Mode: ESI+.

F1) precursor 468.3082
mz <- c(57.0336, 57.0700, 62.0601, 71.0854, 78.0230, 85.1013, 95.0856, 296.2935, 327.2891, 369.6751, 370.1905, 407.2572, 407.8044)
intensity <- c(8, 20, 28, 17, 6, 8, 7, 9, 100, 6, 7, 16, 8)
annotation <- c("C3H5O+", "C4H9+", "C2H8NO+", "C5H11+", NA, "C6H13+", "C7H11+", "C19H38NO+ (loss of C3H9O6P)", "C20H39O3+ (loss of C2H8NO4P)", NA, NA, "C20H40O6P+ (loss of C2H7NO)", NA)
Best ion formula, uncertain: C22H47NO7P+. Class: Glycerophospholipids. This scan alone may not settle the call. RT = 8.0 min

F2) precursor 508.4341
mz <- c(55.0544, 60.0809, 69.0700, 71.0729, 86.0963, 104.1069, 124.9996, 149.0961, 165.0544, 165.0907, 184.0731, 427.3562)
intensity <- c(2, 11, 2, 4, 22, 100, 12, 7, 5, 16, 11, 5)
annotation <- c(NA, NA, NA, NA, NA, NA, NA, "C10H13O+", "C9H9O3+", "C10H13O2+", NA, "C29H47O2+ (loss of C2H11NO2)")
Best ion formula, uncertain: C31H58NO4+. Class: Prenol lipids. This scan alone may not settle the call. RT = 8.0 min

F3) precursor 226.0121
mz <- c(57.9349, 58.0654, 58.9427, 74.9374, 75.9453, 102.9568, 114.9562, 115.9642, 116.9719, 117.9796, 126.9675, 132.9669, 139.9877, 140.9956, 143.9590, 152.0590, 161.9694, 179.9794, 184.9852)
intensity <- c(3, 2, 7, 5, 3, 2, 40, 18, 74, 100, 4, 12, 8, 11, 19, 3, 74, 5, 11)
Reads as inorganic or metal-containing ion. RT = 8.0 min

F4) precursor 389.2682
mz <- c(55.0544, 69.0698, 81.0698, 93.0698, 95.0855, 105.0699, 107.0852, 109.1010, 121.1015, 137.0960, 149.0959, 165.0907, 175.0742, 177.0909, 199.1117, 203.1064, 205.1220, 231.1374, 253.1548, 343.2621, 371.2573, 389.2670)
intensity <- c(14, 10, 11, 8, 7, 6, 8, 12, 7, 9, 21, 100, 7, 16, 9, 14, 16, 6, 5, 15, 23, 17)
annotation <- c("C4H7+", "C5H9+", "C6H9+", "C7H9+", "C7H11+", "C8H9+", "C8H11+", "C8H13+", "C9H13+", "C9H13O+", "C10H13O+", "C10H13O2+", "C11H11O2+", "C11H13O2+", "C14H15O+ (loss of C10H22O3)", "C13H15O2+ (loss of C11H22O2)", "C13H17O2+ (loss of C11H20O2)", "C15H19O2+ (loss of C9H18O2)", NA, "C23H35O2+ (loss of CH2O2)", "C24H35O3+ (loss of H2O)", "C24H37O4+ precursor")
Ion C24H37O4+, likely [M+H]+ of C24H36O4; structure open. Class: Prenol lipids. RT = 8.1 min.
Candidates for C24H36O4 [M+H]+, with the chance of each: 0.15 CC(=CCCC(C)CCCC1(C)CCc2c(C)c(O)c(C)c(C)c2O1)C(=O)O (in silico); 0.85 not listed

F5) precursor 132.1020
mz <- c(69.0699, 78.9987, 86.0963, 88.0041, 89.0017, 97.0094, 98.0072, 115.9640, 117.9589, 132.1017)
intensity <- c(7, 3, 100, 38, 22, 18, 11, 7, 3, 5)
annotation <- c("C5H9+ (loss of CH5NO2)", NA, "C5H12N+ (loss of CH2O2)", NA, NA, NA, NA, NA, NA, "C6H14NO2+ precursor")
Ion C6H14NO2+, likely [M+H]+ of C6H13NO2; structure open. This scan alone may not settle the call. RT = 8.1 min.
Candidates for C6H13NO2 [M+H]+, with the chance of each: 0.10 Leucine, CC(C)CC(N)C(=O)O; 0.05 Isoleucine, CCC(C)C(N)C(=O)O; 0.03 Norleucine, CCCCC(N)C(=O)O; 0.82 not listed

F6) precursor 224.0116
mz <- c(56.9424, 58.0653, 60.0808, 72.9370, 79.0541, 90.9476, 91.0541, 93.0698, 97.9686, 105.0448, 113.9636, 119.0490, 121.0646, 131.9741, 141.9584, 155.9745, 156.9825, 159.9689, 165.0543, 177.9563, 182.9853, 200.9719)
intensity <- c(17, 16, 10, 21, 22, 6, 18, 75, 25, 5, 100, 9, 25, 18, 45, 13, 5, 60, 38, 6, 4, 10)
Reads as inorganic or metal-containing ion. RT = 8.1 min

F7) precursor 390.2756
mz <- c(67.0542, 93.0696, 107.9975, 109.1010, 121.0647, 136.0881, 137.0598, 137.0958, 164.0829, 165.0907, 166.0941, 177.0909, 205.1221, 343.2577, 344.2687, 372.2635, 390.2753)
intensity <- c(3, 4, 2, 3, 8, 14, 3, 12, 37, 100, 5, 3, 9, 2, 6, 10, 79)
Best ion formula, uncertain: C24H37O4+. What was isolated is the M+1 isotope of that ion. RT = 8.1 min

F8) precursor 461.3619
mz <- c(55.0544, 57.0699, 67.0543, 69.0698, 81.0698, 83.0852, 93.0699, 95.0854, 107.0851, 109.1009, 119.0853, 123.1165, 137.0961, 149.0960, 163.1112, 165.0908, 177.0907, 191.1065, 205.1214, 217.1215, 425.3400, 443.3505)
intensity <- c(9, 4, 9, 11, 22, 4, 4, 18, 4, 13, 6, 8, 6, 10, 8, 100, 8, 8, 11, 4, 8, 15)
annotation <- c("C4H7+", "C4H9+", "C5H7+", "C5H9+", "C6H9+", "C6H11+", "C7H9+", "C7H11+", "C8H11+", "C8H13+", "C9H11+", "C9H15+", "C9H13O+", "C10H13O+", "C11H15O+", "C10H13O2+", "C11H13O2+", "C12H15O2+", "C13H17O2+", NA, "C29H45O2+ (loss of 2 H2O)", "C29H47O3+ (loss of H2O)")
[M+H]+ of C29H48O4; a weak lead is 13'-carboxy-alpha-tocopherol, Cc1c(C)c2c(c(C)c1O)CCC(C)(CCCC(C)CCCC(C)CCCC(C)C(=O)O)O2 or something close to it. Class: Prenol lipids. RT = 8.1 min.
Candidates for C29H48O4 [M+H]+, with the chance of each: 0.33 13'-carboxy-alpha-tocopherol, Cc1c(C)c2c(c(C)c1O)CCC(C)(CCCC(C)CCCC(C)CCCC(C)C(=O)O)O2; 0.67 not listed

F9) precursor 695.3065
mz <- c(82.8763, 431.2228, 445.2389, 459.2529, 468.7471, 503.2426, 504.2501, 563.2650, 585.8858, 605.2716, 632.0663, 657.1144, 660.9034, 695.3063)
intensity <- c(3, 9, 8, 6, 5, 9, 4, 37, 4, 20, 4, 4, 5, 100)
annotation <- c(NA, NA, NA, NA, NA, NA, NA, "C34H35N4O4+ (loss of C5H8O4)", NA, NA, NA, NA, NA, "C39H43N4O8+ precursor")
Ion C39H43N4O8+, likely [M+H]+ of C39H42N4O8; structure open. Class: Tetrapyrroles and derivatives. RT = 8.1 min.
Candidates for C39H42N4O8 [M+H]+, with the chance of each: 0.44 C=Cc1c(C)c2cc3[nH]c(cc4nc(cc5nc(cc1[nH]2)C(C)=C5CCC(=O)OC1OC(CO)C(O)C1O)C(CCC(=O)O)=C4C)c(C)c3C=C; 0.03 C=Cc1c(C)c2cc3nc(cc4nc(cc5c(C=C)c(C)c(cc1[nH]2)n5C1OC(CO)C(O)C1O)C(C)=C4CCC(=O)O)C(CCC(=O)O)=C3C (in silico); 0.53 not listed

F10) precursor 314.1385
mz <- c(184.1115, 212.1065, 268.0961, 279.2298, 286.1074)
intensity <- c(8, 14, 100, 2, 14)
annotation <- c("C13H14N+ (loss of C5H6O4)", "C14H14NO+ (loss of C4H6O3)", "C16H14NO3+ (loss of C2H6O)", NA, "C16H16NO4+ (loss of C2H4)")
Tentatively Coumarin 314, CCOC(=O)c1cc2cc3c4c(c2oc1=O)CCCN4CCC3 (C18H19NO4, [M+H]+). This scan alone may not settle the call. RT = 8.1 min.
Candidates for C18H19NO4 [M+H]+, with the chance of each: 0.66 Coumarin 314, CCOC(=O)c1cc2cc3c4c(c2oc1=O)CCCN4CCC3; 0.34 not listed

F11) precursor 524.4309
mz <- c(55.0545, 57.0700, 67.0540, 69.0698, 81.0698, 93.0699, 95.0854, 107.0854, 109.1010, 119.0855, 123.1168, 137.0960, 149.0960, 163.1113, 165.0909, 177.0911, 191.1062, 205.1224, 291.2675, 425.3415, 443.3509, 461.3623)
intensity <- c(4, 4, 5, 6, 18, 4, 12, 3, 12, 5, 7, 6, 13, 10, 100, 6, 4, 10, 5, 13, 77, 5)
annotation <- c(NA, NA, "C5H7+", "C5H9+", "C6H9+", "C7H9+", "C7H11+", NA, "C8H13+", "C9H11+", "C9H15+", "C9H13O+", "C10H13O+", "C11H15O+", "C10H13O2+", "C11H13O2+", NA, "C13H17O2+", "C20H35O+", "C29H45O2+ (loss of C2H13NO3)", "C29H47O3+ (loss of C2H11NO2)", "C29H49O4+ (loss of C2H9NO)")
Ion C31H58NO5+, likely [M+NH4]+ of C31H54O5; structure open. Class: Prenol lipids. RT = 8.1 min

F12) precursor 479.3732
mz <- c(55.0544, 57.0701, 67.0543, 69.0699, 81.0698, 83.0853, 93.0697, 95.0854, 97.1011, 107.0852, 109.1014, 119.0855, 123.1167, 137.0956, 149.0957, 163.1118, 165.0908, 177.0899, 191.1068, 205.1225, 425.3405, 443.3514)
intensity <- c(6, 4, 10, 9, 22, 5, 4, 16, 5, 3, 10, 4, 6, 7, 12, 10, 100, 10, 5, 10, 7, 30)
annotation <- c("C4H7+", "C4H9+", "C5H7+", "C5H9+", "C6H9+", "C6H11+", NA, "C7H11+", "C7H13+", NA, "C8H13+", NA, "C9H15+", "C9H13O+", "C10H13O+", "C11H15O+", "C10H13O2+", "C11H13O2+", "C12H15O2+", "C13H17O2+", "C29H45O2+ (loss of 3 H2O)", "C29H47O3+ (loss of 2 H2O)")
Ion C29H51O5+, likely [M+H]+ of C29H50O5; structure open. Class: Prenol lipids. This scan alone may not settle the call. RT = 8.1 min.
Candidates for C29H50O5 [M+H]+, with the chance of each: 0.25 Cc1c(C)c2c(c(C)c1O)CCC(C)(CCCC(C)CCCC(C)(O)CCC(O)C(C)(C)O)O2; 0.05 CCC(O)C(O)CCC(C)(O)CCCC(C)CCCC1(C)CCc2c(C)c(O)c(C)c(C)c2O1; 0.04 Cc1c(C)c2c(c(C)c1O)CCC(C)(CCCC(CO)CCCC(CO)CCCC(C)CO)O2; 0.66 not listed

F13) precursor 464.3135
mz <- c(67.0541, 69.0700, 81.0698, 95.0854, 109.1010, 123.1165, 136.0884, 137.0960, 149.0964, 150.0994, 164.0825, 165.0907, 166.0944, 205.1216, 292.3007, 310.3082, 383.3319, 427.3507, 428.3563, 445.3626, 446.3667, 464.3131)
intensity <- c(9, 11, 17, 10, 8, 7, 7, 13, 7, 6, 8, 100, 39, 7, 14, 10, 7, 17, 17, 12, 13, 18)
annotation <- c("C5H7+", "C5H9+", "C6H9+", "C7H11+", "C8H13+", "C9H15+", NA, "C9H13O+", "C10H13O+", NA, NA, "C10H13O2+", NA, "C13H17O2+", "C20H38N+ (loss of C3H9O6P)", "C20H40NO+ (loss of C3H7O5P)", NA, NA, NA, NA, NA, "C23H47NO6P+ precursor")
Best ion formula, uncertain: C23H47NO6P+. RT = 8.1 min.
Candidates for C23H46NO6P [M+H]+, with the chance of each: 0.12 CCCCCC=CCC=CCCCCCCCCNCCOP(=O)(O)OCC(O)CO (in silico); 0.88 not listed

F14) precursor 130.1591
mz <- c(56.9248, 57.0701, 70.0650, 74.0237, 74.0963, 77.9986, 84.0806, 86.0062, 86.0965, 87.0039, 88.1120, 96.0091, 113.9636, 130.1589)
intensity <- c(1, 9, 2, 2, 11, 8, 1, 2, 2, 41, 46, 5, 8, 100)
annotation <- c(NA, "C4H9+ (loss of C4H11N)", NA, NA, "C4H12N+ (loss of C4H8)", NA, NA, NA, "C5H12N+ (loss of C3H8)", NA, "C5H14N+ (loss of C3H6)", NA, NA, "C8H20N+ precursor")
The ion is C8H20N+. Class: Organonitrogen compounds. This scan alone may not settle the call. RT = 8.1 min

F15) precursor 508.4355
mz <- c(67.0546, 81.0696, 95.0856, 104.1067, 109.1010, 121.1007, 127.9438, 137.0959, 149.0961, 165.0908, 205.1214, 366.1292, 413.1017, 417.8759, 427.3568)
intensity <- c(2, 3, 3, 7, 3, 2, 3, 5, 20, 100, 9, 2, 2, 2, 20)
annotation <- c(NA, NA, NA, NA, NA, NA, NA, "C9H13O+", "C10H13O+", "C10H13O2+", "C13H17O2+", NA, NA, NA, "C29H47O2+ (loss of C2H11NO2)")
Ion C31H58NO4+, likely [M+NH4]+ of C31H54O4; structure open. Class: Prenol lipids. RT = 8.1 min

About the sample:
Source: Mus musculus
Acquired on: Q Exactive
Project: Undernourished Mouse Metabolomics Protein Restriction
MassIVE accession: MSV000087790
